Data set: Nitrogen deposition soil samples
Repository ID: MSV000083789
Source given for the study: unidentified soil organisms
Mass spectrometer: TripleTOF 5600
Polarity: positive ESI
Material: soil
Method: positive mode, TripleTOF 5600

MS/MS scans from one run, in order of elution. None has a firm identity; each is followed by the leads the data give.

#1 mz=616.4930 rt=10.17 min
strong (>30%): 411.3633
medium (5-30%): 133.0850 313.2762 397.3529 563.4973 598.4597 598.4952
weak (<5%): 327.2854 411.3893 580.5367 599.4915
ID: Best ion formula, uncertain: C38H66NO5+. This ion alone may not settle the call. Confidence 0.71.
Annotated peaks: 411.3633 = C29H47O+

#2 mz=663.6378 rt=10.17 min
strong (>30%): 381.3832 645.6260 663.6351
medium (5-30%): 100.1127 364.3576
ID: C42H83N2O3+; most likely C42H82N2O3 as [M+H]+. No structure assigned. Class: Fatty Acyls. Confidence 0.76.
Annotated peaks: 100.1127 = C6H14N+ | 364.3576 = C24H46NO+ | 381.3832 = C24H49N2O+ | 645.6260 = C42H81N2O2+ (H2O lost) | 663.6351 = precursor
Possible structures (probability): 6% CCCCCCC(O)CCCCCCCCCCC(=O)NCCCCCCNC(=O)CCCCCCCCCCC(O)CCCCCC as [M+H-H2O]+ | 6% CCCCCCCCC=CCCCCCCCC(=O)NCCCCCCNC(=O)CCCCCCCCCCC(O)CCCCCC as [M+H]+ (in silico) | 88% something else

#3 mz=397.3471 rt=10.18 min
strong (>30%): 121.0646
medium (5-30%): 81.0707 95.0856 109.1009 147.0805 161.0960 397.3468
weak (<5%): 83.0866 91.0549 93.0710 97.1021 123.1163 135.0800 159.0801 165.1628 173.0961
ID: C28H45O+; most likely C28H44O as [M+H]+. No structure assigned. Confidence 0.75.
Annotated peaks: 81.0707 = C6H9+ | 83.0866 = C6H11+ | 95.0856 = C7H11+ | 97.1021 = C7H13+ | 109.1009 = C8H13+ | 121.0646 = C8H9O+ | 135.0800 = C9H11O+ | 147.0805 = C10H11O+ | 161.0960 = C11H13O+ | 173.0961 = C12H13O+ | 397.3468 = precursor
Possible structures for C28H44O [M+H]+ (probability): 10% CC(C)C(C)CCC(C)C1CCC2C3CCC4=CC(=O)C=CC4(C)C3CCC12C (in silico) | 6% CCC(CCC(C)C1CCC2C1CCC1C2CCC2=CC(=O)C=CC21C)C(C)C | 84% something else

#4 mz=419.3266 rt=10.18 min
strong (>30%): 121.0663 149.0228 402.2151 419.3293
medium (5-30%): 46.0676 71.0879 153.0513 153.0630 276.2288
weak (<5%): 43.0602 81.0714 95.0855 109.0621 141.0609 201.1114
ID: Best ion formula, uncertain: C28H44NaO+. This ion alone may not settle the call.

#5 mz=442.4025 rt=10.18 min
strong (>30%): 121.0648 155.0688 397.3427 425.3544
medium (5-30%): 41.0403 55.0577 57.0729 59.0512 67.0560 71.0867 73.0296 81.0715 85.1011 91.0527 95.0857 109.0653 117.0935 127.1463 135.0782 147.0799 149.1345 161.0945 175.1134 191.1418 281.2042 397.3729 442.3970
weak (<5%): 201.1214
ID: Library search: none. No formula scored well. Low-mass fragments fit 109.0653 C7H9O+, 95.0857 C7H11+, 85.1011 C6H13+, 73.0296 C3H5O2+, 71.0867 C5H11+.

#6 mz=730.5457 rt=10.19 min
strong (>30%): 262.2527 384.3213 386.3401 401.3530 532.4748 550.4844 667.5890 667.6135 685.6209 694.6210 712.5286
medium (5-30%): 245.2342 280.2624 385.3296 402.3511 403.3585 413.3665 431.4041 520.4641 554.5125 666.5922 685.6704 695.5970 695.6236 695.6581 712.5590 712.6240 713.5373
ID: Best ion formula, uncertain: C40H76NO10+. This scan alone may not settle the call.

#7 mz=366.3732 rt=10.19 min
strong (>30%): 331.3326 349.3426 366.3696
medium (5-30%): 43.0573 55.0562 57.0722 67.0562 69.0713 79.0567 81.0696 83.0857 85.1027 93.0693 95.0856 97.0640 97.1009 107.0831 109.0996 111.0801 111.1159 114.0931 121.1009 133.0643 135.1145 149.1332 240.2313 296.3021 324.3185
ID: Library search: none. No formula scored well. Low-mass fragments fit 149.1332 C11H17+, 121.1009 C9H13+, 111.1159 C8H15+, 97.1009 C7H13+, 95.0856 C7H11+, 93.0693 C7H9+, 83.0857 C6H11+, 81.0696 C6H9+.

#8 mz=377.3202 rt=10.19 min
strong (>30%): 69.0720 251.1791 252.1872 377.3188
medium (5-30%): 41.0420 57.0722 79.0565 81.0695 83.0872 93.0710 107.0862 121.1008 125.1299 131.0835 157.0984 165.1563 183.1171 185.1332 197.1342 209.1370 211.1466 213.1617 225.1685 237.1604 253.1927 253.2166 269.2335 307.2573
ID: Composition C28H41+; not identified further. This scan alone may not settle the call.

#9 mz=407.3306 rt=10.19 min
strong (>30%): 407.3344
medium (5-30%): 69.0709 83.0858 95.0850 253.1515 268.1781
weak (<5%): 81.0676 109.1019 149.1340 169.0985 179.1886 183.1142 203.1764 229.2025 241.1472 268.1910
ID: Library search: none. No formula scored well. Low-mass fragments fit 95.0850 C7H11+, 83.0858 C6H11+, 69.0709 C5H9+.

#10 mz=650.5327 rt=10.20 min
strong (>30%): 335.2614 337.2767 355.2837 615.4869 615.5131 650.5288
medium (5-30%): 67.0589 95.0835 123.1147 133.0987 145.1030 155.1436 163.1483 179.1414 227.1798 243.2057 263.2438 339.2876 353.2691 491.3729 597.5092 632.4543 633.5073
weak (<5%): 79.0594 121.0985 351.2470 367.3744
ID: Best ion formula, uncertain: C39H72NO6+. Class: Glycerolipids. Confidence 0.75.
Annotated peaks: 155.1436 = C10H19O+ | 163.1483 = C12H19+ | 227.1798 = C17H23+ | 335.2614 = C24H33N+• | 337.2767 = C24H35N+• | 339.2876 = C21H39O3+ | 353.2691 = C21H37O4+ | 355.2837 = C21H39O4+ | 491.3729 = C30H51O5+ | 597.5092 = C36H69O6+ (C3H3N lost) | 633.5073 = C39H69O6+ (NH3 lost) | 650.5288 = precursor

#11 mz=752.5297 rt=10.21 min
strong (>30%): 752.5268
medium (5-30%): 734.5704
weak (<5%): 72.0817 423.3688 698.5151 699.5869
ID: Best ion formula, uncertain: C40H75NNaO10+. This ion alone may not settle the call. Confidence 0.85.
Annotated peaks: 72.0817 = C4H10N+ | 698.5151 = C37H73NNaO9+ (C3H2O lost) | 752.5268 = precursor

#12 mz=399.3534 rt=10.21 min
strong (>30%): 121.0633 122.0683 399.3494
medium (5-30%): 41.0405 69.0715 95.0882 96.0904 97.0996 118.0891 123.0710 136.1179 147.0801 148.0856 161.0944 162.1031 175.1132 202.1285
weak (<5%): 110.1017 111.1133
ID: Best ion formula, uncertain: C28H45O+. The selected precursor is its M+2 isotope peak.

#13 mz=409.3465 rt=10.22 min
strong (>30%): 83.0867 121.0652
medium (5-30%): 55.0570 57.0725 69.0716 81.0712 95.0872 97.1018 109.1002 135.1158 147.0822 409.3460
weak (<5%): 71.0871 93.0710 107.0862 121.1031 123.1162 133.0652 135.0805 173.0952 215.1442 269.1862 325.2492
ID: Tentatively CCC(C=CC(C)C1CCC2C3CCC4=CC(=O)C=CC4(C)C3CCC12C)C(C)C (C29H44O, [M+H]+). Class: Steroids and steroid derivatives. Confidence 0.58.
Annotated peaks: 83.0867 = C6H11+ | 97.1018 = C7H13+ | 109.1002 = C8H13+ | 121.0652 = C8H9O+ | 133.0652 = C9H9O+ | 173.0952 = C12H13O+ | 409.3460 = precursor
Possible structures for C29H44O [M+H]+ (probability): 58% CCC(C=CC(C)C1CCC2C3CCC4=CC(=O)C=CC4(C)C3CCC12C)C(C)C | 6% CCC(C=CC(C)C1CCC2C3CC(=O)C4=CC=CCC4(C)C3CCC12C)C(C)C | 5% CCC(C=CC(C)C1CCC2C3CCC4=CC=CC(=O)C4(C)C3CCC12C)C(C)C | 31% something else

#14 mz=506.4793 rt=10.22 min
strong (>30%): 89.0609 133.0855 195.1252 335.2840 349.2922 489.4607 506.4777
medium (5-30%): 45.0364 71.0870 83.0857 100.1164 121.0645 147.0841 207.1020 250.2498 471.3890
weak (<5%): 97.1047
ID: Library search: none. No formula scored well. Low-mass fragments fit 89.0609 C4H9O2+, 83.0857 C6H11+. Commonly read as 89.0609 (polyethylene glycol unit), though other structures fit.

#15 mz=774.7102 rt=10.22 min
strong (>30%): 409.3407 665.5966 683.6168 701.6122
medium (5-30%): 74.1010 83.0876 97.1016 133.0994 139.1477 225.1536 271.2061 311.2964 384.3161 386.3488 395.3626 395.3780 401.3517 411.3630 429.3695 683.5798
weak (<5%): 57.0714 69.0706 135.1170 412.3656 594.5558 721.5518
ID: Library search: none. No formula scored well. Low-mass fragments fit 139.1477 C10H19+, 97.1016 C7H13+.

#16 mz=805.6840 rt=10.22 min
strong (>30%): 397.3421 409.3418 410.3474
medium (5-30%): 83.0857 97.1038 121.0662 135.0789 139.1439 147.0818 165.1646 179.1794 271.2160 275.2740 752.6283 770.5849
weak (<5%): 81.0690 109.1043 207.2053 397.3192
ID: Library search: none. No formula scored well. Low-mass fragments fit 165.1646 C12H21+, 83.0857 C6H11+.

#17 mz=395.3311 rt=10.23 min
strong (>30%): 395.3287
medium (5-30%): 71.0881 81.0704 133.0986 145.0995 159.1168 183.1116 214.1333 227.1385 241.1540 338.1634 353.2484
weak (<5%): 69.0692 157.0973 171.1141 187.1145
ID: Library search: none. No formula scored well. Low-mass fragments fit 159.1168 C12H15+, 81.0704 C6H9+, 69.0692 C5H9+.

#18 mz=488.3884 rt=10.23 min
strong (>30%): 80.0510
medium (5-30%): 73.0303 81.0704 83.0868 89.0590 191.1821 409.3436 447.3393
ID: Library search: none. No formula scored well. Low-mass fragments fit 89.0590 C4H9O2+, 81.0704 C6H9+. Commonly read as 89.0590 (polyethylene glycol unit), though other structures fit.

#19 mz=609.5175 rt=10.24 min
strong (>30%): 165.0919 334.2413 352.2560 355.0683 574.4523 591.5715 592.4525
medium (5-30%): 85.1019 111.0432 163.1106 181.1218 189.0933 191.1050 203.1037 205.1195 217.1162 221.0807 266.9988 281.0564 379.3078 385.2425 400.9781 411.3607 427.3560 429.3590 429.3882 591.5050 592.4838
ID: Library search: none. No formula scored well. Precursor loses H2O to 591.5050. Low-mass fragments fit 85.1019 C6H13+.
